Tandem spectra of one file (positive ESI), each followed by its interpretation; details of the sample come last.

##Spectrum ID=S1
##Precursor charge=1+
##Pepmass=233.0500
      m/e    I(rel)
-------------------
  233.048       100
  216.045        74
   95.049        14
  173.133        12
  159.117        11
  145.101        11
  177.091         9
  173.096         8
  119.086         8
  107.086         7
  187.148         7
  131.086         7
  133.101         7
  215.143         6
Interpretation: Ion C12H10ClN2O+, likely [M+H]+ of C12H9ClN2O; structure open. Retention time: 390 s.
Fragment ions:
233.048 precursor
216.045 C12H9ClN2+•
95.049 C6H7O+

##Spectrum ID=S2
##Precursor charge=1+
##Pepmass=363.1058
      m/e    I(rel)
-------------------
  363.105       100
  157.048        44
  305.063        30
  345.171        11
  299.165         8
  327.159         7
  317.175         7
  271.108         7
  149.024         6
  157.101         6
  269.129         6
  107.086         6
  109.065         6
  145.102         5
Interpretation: Ion formula probably C16H20NaO8+. Retention time: 391 s.
Fragment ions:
363.105 precursor
305.063 C13H14NaO7+
157.101 C12H13+
157.048 C5H10NaO4+
149.024 C8H5O3+
145.102 C11H13+
109.065 C7H9O+
107.086 C8H11+

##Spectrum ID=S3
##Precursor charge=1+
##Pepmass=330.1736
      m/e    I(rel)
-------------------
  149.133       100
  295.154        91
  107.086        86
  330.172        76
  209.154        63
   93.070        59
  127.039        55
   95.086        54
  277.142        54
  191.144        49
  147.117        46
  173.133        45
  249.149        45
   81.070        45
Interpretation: Ion C16H28NO4S+, likely [M+H]+ of C16H27NO4S; structure open. Retention time: 391 s.
Fragment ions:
330.172 precursor
249.149 C15H21O3+
209.154 C13H21O2+
191.144 C13H19O+
173.133 C13H17+
149.133 C11H17+
147.117 C11H15+
127.039 C6H7O3+
107.086 C8H11+
95.086 C7H11+
93.070 C7H9+
81.070 C6H9+

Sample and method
Source given for the study: environmental samples
Mass spectrometer: Q Exactive
Run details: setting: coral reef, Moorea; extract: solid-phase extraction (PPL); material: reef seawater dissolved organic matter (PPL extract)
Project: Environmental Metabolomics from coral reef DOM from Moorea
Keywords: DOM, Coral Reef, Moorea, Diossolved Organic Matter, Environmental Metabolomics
